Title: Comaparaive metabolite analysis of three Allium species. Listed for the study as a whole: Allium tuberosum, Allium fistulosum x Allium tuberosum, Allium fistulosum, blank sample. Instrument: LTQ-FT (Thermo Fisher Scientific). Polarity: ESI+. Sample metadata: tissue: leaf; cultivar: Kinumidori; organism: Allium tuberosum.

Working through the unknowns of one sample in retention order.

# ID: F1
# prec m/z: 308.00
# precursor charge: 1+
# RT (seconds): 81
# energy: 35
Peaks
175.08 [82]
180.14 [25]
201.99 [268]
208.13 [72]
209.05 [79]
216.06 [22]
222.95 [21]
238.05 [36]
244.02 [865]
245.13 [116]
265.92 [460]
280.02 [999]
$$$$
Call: Reads as inorganic or metal-containing ion. A better scan would help confirm this. Confidence 0.78.

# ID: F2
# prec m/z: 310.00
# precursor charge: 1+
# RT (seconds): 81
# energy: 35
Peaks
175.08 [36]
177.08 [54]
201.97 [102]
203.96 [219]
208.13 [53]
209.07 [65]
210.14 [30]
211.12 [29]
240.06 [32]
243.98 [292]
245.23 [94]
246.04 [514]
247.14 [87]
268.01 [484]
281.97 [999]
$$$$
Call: Reads as inorganic or metal-containing ion. A better scan would help confirm this. Confidence 0.78.

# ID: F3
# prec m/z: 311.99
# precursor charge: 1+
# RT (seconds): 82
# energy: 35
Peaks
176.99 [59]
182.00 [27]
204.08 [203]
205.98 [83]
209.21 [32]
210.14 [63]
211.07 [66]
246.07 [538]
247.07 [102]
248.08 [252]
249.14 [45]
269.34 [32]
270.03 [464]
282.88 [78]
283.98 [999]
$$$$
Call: Reads as inorganic or metal-containing ion. A better scan would help confirm this. Confidence 0.78.

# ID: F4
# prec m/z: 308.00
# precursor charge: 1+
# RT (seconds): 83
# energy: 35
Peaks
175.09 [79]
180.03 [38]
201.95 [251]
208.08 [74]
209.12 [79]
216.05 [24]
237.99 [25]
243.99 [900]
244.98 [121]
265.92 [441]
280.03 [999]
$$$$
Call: Reads as inorganic or metal-containing ion. A better scan would help confirm this. Confidence 0.78.

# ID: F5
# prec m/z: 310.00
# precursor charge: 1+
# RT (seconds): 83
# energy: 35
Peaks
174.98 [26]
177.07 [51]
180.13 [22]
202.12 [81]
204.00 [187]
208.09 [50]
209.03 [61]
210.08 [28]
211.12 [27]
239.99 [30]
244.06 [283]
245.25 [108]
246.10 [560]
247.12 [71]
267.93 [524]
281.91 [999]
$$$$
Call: Reads as inorganic or metal-containing ion. A better scan would help confirm this. Confidence 0.78.

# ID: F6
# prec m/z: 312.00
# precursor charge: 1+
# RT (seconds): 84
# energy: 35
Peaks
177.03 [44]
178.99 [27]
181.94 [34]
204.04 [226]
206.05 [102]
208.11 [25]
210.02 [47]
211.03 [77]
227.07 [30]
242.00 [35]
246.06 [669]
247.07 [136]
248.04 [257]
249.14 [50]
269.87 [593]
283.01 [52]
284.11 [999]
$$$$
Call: Reads as inorganic or metal-containing ion. A better scan would help confirm this. Confidence 0.78.

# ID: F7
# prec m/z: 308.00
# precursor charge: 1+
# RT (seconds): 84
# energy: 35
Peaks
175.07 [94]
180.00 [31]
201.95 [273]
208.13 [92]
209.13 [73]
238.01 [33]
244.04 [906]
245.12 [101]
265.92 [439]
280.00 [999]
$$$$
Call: Probably not a sample metabolite as such: copper adduct ion, CuC4H16NO9Na+. Confidence 0.55.

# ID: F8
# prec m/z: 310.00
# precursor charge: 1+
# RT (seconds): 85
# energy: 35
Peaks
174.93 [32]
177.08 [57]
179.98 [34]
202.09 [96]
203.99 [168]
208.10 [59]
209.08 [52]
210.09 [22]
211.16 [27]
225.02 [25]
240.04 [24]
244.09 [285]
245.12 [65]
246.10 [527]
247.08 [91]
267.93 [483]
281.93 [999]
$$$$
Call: Reads as inorganic or metal-containing ion. A better scan would help confirm this. Confidence 0.78.

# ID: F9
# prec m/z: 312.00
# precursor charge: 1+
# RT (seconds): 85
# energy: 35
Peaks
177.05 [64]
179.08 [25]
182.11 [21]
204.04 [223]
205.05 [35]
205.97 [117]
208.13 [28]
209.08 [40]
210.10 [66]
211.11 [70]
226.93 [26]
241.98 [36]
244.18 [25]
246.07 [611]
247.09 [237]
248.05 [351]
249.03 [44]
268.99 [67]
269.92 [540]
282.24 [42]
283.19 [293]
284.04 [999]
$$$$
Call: Reads as inorganic or metal-containing ion. A better scan would help confirm this. Confidence 0.78.

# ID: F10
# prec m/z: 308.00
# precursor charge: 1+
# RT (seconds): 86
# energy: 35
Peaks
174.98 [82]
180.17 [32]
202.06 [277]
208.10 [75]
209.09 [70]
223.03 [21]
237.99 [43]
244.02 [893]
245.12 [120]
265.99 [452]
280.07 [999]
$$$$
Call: Reads as inorganic or metal-containing ion. A better scan would help confirm this. Confidence 0.78.

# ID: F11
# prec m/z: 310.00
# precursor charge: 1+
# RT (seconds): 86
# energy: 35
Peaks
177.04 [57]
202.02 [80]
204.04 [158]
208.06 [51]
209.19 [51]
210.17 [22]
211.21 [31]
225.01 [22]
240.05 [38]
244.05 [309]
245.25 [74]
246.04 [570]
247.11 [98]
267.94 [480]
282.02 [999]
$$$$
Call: Reads as inorganic or metal-containing ion. A better scan would help confirm this. Confidence 0.78.

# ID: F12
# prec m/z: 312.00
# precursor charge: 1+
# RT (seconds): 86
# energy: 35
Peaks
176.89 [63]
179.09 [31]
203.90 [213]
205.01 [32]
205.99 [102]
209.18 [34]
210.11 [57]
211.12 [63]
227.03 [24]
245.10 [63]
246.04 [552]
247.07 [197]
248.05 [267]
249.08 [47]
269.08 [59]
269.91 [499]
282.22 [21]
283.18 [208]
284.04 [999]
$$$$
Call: Reads as inorganic or metal-containing ion. A better scan would help confirm this. Confidence 0.78.

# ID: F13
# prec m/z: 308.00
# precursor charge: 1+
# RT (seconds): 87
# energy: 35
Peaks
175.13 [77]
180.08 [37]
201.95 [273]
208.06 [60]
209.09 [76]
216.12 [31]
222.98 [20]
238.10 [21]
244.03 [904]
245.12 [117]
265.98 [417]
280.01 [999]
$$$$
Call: Reads as inorganic or metal-containing ion. A better scan would help confirm this. Confidence 0.78.

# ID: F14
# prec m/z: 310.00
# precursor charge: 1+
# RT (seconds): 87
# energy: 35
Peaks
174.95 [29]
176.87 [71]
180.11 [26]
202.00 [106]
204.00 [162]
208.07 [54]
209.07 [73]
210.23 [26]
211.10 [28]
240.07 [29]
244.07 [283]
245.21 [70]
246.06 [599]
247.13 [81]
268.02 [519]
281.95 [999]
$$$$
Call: Reads as inorganic or metal-containing ion. A better scan would help confirm this. Confidence 0.78.

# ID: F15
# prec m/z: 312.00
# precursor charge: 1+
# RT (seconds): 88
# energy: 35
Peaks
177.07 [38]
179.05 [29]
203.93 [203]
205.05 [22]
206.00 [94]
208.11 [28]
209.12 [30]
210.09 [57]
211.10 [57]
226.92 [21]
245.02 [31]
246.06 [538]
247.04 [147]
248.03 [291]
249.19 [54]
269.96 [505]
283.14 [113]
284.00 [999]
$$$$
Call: Reads as inorganic or metal-containing ion. A better scan would help confirm this. Confidence 0.78.

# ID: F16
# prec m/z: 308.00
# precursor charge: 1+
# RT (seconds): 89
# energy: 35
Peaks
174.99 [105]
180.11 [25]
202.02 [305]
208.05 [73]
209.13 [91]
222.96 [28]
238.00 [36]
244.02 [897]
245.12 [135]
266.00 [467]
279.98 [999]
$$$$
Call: Reads as inorganic or metal-containing ion. A better scan would help confirm this. Confidence 0.78.

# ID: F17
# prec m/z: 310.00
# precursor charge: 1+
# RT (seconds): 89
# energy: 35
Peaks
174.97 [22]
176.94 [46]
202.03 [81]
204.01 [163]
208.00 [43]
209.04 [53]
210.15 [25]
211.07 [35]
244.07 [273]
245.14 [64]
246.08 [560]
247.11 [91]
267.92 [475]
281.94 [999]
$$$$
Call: Reads as inorganic or metal-containing ion. A better scan would help confirm this. Confidence 0.78.

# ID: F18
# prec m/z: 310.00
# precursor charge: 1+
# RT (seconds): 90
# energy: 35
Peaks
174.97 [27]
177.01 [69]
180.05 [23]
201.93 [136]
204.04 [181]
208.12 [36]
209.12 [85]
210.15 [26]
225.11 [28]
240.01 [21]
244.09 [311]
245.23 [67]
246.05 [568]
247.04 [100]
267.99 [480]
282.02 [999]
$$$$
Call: Reads as inorganic or metal-containing ion. A better scan would help confirm this. Confidence 0.78.

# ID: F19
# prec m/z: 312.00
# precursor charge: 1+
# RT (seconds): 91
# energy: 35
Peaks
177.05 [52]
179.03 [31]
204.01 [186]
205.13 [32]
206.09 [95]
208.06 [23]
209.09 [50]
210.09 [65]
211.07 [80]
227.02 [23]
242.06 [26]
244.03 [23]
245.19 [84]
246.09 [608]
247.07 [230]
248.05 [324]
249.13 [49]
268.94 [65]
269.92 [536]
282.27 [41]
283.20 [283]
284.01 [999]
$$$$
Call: Reads as inorganic or metal-containing ion. A better scan would help confirm this. Confidence 0.78.
